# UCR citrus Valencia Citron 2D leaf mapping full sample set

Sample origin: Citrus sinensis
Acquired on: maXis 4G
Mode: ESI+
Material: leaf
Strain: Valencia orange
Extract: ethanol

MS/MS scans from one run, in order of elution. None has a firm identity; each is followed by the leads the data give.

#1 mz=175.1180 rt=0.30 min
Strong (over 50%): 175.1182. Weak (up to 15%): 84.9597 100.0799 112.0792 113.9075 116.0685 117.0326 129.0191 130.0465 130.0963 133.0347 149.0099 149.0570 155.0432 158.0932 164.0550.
[M+H]+ of C6H14N4O2; a weak lead is Arginine, NC(N)=NCCCC(N)C(=O)O or something close to it. Class: Carboxylic acids and derivatives. Confidence 0.60.
Ranked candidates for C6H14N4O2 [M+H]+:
Arginine, NC(N)=NCCCC(N)C(=O)O: 0.39
3-N-propylpropanedihydrazide, CCCN(N)C(=O)CC(=O)NN: 0.04
other: 0.57
Peaks:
175.1182: C6H15N4O2+ (precursor)
158.0932: C6H12N3O2+ (loss of NH3)
130.0963: C5H12N3O+ (loss of CH3NO)

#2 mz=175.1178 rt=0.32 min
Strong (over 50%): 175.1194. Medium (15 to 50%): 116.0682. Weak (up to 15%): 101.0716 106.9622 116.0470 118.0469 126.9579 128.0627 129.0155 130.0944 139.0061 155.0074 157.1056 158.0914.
[M+H]+ of C6H14N4O2; a weak lead is Arginine, NC(N)=NCCCC(N)C(=O)O or something close to it.

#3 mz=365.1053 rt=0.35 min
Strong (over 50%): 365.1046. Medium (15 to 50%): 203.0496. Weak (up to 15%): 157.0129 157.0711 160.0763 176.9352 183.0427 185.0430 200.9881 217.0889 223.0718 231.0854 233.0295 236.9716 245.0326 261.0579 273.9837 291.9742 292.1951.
Best ion formula, uncertain: C12H22NaO11+. A better scan would help confirm this.

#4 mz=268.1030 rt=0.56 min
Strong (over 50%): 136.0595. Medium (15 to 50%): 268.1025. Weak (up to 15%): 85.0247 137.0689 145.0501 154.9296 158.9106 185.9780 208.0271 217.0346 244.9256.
Tentatively Adenosine, Nc1ncnc2c1ncn2C1OC(CO)C(O)C1O (C10H13N5O4, [M+H]+). Confidence 0.52.
Ranked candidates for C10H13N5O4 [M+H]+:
Adenosine, Nc1ncnc2c1ncn2C1OC(CO)C(O)C1O: 0.52
other: 0.48
Peaks:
268.1025: C10H14N5O4+ (precursor)
136.0595: C4H10NO4+

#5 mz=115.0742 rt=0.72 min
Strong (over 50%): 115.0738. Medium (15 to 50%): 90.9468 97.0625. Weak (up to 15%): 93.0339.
Composition C6H11O2+; not identified further. A better scan would help confirm this.

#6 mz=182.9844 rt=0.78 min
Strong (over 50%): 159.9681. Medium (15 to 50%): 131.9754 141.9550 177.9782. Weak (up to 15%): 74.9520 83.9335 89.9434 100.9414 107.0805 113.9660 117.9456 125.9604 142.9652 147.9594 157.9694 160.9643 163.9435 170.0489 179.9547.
Likely inorganic or metal-containing ion. Confidence 0.80.

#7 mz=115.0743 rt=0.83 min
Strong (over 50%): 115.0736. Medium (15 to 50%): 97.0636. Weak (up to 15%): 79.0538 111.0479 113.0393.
C6H11O2+; most likely C6H10O2 as [M+H]+. No structure assigned. A better scan would help confirm this. Confidence 0.79.
Peaks:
97.0636: C6H9O+ (loss of H2O)
79.0538: C6H7+ (loss of 2 H2O)

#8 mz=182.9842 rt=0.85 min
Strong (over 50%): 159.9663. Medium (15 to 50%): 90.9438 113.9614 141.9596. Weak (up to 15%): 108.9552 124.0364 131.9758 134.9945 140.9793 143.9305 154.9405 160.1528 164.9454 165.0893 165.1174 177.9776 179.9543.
Likely inorganic or metal-containing ion. Confidence 0.80.

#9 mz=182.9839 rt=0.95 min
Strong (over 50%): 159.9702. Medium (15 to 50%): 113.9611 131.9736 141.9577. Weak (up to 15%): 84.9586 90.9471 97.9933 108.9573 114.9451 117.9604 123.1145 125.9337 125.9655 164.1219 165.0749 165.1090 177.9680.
Likely inorganic or metal-containing ion. Confidence 0.80.

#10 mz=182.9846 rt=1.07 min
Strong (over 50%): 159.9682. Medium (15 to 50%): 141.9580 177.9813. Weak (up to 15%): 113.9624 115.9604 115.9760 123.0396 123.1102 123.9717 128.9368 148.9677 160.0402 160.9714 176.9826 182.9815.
Likely inorganic or metal-containing ion. Confidence 0.80.

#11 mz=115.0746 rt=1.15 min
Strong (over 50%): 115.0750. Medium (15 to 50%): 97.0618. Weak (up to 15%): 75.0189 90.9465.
Composition C6H11O2+; not identified further. A better scan would help confirm this.

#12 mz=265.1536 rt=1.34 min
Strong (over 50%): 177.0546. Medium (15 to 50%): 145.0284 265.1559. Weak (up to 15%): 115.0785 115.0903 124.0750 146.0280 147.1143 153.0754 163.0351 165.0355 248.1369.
[M+H]+ of C14H20N2O3, probably Feruloylputrescine, COc1cc(C=CC(=O)NCCCCN)ccc1O. Class: Cinnamic acids and derivatives. Confidence 0.82.
Ranked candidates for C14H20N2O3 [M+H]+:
Feruloylputrescine, COc1cc(C=CC(=O)NCCCCN)ccc1O: 0.82
other: 0.18
Peaks:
265.1559: C14H21N2O3+ (precursor)
177.0546: C10H9O3+ feruloyl acylium
145.0284: C9H5O2+
124.0750: C7H10NO+

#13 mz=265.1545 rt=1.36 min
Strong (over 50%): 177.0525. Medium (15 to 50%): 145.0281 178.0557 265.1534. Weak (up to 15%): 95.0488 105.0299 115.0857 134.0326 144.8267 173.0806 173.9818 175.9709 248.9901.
Composition C14H21N2O3+; not identified further. A better scan would help confirm this. Much of the strong signal is not assigned to this ion.

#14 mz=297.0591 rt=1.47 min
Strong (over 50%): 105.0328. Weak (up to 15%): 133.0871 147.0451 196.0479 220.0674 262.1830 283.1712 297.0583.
Best ion formula, uncertain: C13H13O8+. A better scan would help confirm this. Confidence 0.73.
Ranked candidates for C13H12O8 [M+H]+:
2-(2-benzoyloxy-2-oxoethyl)-2-hydroxybutanedioic acid, O=C(O)CC(O)(CC(=O)OC(=O)c1ccccc1)C(=O)O: 0.07
2-benzoyloxypropane-1,2,3-tricarboxylic acid, O=C(O)CC(CC(=O)O)(OC(=O)c1ccccc1)C(=O)O: 0.05
other: 0.88
Peaks:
297.0583: C13H13O8+ (precursor)
105.0328: C7H5O+

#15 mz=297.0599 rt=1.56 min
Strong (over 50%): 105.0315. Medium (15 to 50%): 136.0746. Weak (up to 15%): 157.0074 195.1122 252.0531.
Best ion formula, uncertain: C13H13O8+. A better scan would help confirm this. Much of the strong signal is not assigned to this ion.
